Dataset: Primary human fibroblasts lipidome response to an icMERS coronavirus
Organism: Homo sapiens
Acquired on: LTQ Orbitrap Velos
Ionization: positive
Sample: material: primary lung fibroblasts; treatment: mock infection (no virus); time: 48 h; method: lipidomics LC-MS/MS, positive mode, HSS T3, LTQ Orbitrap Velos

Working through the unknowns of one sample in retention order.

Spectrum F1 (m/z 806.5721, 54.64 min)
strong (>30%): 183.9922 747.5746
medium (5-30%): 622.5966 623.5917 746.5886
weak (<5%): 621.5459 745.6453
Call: Ion formula probably C46H81NO8P+.

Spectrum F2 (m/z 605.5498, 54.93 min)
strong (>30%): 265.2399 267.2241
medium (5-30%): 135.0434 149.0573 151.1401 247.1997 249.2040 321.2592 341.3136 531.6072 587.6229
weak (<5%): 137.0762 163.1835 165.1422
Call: Composition C39H73O4+; not identified further. This scan alone may not settle the call. Some main peaks are unassigned, so the spectrum may be mixed.

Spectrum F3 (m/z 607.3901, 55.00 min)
strong (>30%): 495.2659 [C30H40O4P+ (loss of C8H16)]
medium (5-30%): 439.2034 [C26H32O4P+ (loss of C12H24)] 551.3292 [C34H48O4P+ (loss of C4H8)]
weak (<5%): 279.2684 383.1412 607.3926 [C38H56O4P+ precursor]
Call: C38H56O4P+; most likely C38H55O4P as [M+H]+. No structure assigned.
Possible structures for C38H55O4P [M+H]+ (probability): CC(C)(C)c1ccc(OP(=O)(Oc2ccc(C(C)(C)C)cc2C(C)(C)C)Oc2ccc(C(C)(C)C)cc2C(C)(C)C)cc1 (in silico): 16% | (2-tert-butylphenyl) bis(2,4-ditert-butylphenyl) phosphate, CC(C)(C)c1ccc(OP(=O)(Oc2ccccc2C(C)(C)C)Oc2ccc(C(C)(C)C)cc2C(C)(C)C)c(C(C)(C)C)c1: 4% | something else: 80%

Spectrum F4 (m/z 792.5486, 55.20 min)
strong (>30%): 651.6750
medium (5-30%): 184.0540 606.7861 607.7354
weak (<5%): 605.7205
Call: Ion formula probably C45H79NO8P+. This scan alone may not settle the call. Some main peaks are unassigned, so the spectrum may be mixed.

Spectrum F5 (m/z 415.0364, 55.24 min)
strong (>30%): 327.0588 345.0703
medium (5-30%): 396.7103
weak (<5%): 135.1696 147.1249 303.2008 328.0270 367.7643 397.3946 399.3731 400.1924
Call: Reads as inorganic or metal-containing ion. This scan alone may not settle the call.

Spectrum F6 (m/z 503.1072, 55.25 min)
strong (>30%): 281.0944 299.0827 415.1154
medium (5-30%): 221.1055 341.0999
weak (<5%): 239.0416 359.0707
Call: Reads as siloxane background ion. This scan alone may not settle the call.

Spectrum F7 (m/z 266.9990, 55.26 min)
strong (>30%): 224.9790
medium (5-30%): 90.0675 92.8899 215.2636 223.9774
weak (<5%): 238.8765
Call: Reads as inorganic or metal-containing ion.

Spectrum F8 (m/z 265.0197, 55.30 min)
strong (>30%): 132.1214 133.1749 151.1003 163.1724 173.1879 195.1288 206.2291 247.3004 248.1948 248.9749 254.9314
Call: Reads as inorganic or metal-containing ion. This scan alone may not settle the call.

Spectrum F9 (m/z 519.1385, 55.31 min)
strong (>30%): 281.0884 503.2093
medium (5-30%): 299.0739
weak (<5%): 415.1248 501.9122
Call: Reads as siloxane background ion. This scan alone may not settle the call.

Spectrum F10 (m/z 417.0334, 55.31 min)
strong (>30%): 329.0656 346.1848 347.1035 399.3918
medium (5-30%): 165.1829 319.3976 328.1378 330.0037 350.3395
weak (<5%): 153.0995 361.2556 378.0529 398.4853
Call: Reads as inorganic or metal-containing ion. This scan alone may not settle the call.

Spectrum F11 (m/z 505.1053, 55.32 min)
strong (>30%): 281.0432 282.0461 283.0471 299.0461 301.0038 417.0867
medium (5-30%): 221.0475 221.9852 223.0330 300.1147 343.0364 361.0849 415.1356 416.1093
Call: Reads as siloxane background ion. This scan alone may not settle the call.

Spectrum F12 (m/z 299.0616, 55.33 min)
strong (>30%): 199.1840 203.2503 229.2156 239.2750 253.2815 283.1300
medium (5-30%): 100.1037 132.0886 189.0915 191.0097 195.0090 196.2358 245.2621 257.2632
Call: Ion formula probably C12H16N2O3PS+. This scan alone may not settle the call. Some main peaks are unassigned, so the spectrum may be mixed.

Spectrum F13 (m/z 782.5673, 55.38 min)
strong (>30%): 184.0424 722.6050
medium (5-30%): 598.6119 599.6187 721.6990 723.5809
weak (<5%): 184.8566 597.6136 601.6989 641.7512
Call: Ion formula probably C44H81NO8P+. This scan alone may not settle the call.

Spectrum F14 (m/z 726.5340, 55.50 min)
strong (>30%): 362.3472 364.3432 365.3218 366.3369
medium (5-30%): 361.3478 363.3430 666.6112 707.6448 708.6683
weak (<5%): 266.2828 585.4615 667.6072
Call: Composition C41H75NO7P+; not identified further. The selected precursor is its M+2 isotope peak.

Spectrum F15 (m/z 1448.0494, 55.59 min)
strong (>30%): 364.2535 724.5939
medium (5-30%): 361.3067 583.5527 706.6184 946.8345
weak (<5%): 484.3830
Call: Composition C82H149N2O14P2+; not identified further. This ion alone may not settle the call. Some main peaks are unassigned, so the spectrum may be mixed.

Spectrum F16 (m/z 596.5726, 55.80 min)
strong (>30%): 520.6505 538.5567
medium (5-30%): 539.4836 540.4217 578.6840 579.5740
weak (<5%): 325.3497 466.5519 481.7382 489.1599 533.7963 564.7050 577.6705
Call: Reads as inorganic or metal-containing ion.

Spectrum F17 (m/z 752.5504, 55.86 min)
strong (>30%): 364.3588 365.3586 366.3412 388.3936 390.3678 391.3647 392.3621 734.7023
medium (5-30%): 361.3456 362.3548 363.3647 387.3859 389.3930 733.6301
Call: Ion formula probably C43H77NO7P+. The selected precursor is its M+2 isotope peak.

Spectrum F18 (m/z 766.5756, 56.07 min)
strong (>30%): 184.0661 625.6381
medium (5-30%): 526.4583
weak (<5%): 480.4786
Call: Ion formula probably C44H81NO7P+.

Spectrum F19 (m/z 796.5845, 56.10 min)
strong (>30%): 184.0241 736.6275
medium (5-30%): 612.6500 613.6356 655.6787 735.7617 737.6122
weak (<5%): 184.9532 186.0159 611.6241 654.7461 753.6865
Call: Ion formula probably C45H83NO8P+. This scan alone may not settle the call.

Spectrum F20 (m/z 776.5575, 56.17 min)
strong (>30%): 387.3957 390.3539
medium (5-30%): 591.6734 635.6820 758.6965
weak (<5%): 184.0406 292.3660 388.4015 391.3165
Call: Composition C45H79NO7P+; not identified further. This scan alone may not settle the call.

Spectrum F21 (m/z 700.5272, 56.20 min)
strong (>30%): 364.2643 [C25H34NO+] 390.3119 [C21H45NO3P+]
medium (5-30%): 311.2697 337.2883 339.3141 362.2650 388.3166 682.6094
weak (<5%): 559.6225
Call: Composition C39H75NO7P+; not identified further. Likely class: Glycerophospholipids. This scan alone may not settle the call.

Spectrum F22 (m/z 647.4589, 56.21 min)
strong (>30%): 535.3339 [C34H48O3P+ (loss of C8H16)] 591.3961 [C38H56O3P+ (loss of C4H8)]
medium (5-30%): 647.4587 [C42H64O3P+ precursor]
weak (<5%): 479.2711 [C30H40O3P+ (loss of C12H24)]
Call: [M+H]+ of C42H63O3P; probably Irgafos 168, CC(C)(C)c1ccc(OP(Oc2ccc(C(C)(C)C)cc2C(C)(C)C)Oc2ccc(C(C)(C)C)cc2C(C)(C)C)c(C(C)(C)C)c1 or a near isomer.
Possible structures for C42H63O3P [M+H]+ (probability): Irgafos 168, CC(C)(C)c1ccc(OP(Oc2ccc(C(C)(C)C)cc2C(C)(C)C)Oc2ccc(C(C)(C)C)cc2C(C)(C)C)c(C(C)(C)C)c1: 41% | something else: 59%

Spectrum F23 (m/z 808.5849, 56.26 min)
strong (>30%): 183.9917 [C7H5O4P+•] 748.5756
medium (5-30%): 624.5804 625.6080 747.6189 749.5785
weak (<5%): 623.6212 750.5930
Call: Ion formula probably C46H83NO8P+. This scan alone may not settle the call.

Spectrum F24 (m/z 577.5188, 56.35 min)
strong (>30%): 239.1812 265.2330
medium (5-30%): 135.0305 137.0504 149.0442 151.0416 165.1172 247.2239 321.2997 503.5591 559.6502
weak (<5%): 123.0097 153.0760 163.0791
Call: Ion formula probably C37H69O4+. This scan alone may not settle the call. Some main peaks are unassigned, so the spectrum may be mixed.

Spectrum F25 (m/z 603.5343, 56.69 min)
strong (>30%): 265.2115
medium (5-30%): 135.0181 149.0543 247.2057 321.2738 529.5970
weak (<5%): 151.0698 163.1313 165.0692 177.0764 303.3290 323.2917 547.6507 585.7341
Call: Ion formula probably C39H71O4+. Some main peaks are unassigned, so the spectrum may be mixed.

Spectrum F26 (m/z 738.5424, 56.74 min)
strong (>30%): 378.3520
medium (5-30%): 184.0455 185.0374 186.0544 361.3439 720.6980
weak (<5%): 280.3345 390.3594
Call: Ion formula probably C42H77NO7P+. This scan alone may not settle the call.

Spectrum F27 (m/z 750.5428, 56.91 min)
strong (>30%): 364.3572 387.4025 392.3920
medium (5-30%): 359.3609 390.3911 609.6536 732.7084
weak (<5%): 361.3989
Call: Composition C43H77NO7P+; not identified further. This scan alone may not settle the call.

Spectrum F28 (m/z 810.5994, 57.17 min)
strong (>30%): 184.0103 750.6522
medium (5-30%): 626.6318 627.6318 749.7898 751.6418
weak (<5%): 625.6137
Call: Ion formula probably C46H85NO8P+. Some main peaks are unassigned, so the spectrum may be mixed.

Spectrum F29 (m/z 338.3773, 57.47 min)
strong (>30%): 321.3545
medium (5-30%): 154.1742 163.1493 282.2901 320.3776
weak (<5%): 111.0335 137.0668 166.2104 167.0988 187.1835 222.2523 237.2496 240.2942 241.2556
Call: Ion formula probably C23H48N+. This scan alone may not settle the call.
